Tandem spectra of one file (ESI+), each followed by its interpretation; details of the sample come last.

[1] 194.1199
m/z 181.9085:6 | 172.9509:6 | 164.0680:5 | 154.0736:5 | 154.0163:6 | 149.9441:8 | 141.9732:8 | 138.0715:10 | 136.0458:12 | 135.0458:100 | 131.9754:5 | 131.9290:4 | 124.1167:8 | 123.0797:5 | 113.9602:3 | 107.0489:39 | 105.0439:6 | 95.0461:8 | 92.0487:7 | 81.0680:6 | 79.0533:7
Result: Losses from the precursor: C3H9N to 135.0458. Observed at 3.4 min.

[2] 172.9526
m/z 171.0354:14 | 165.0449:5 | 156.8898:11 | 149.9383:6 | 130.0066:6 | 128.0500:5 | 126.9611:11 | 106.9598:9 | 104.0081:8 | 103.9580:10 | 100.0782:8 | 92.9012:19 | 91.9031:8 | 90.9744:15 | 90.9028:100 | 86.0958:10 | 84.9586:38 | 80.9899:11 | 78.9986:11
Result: Reads as inorganic or metal-containing ion. Estimated probability 0.65. Observed at 3.0 min.

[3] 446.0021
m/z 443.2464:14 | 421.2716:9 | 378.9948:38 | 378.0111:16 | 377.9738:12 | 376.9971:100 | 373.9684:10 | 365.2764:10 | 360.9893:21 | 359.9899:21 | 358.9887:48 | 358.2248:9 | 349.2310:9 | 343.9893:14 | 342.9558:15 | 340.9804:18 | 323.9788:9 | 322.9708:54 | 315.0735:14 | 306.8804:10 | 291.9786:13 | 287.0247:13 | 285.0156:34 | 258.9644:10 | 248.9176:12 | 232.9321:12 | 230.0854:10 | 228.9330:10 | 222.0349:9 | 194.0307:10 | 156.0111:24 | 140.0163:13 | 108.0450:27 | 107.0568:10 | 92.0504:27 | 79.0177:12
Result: Fragments with one fitting formula: 108.0450 C6H6NO+, 92.0504 C6H6N+, 79.0177 C5H3O+. Observed at 2.9 min.

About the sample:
Instrument: maXis
Run type: pooled QC
Method: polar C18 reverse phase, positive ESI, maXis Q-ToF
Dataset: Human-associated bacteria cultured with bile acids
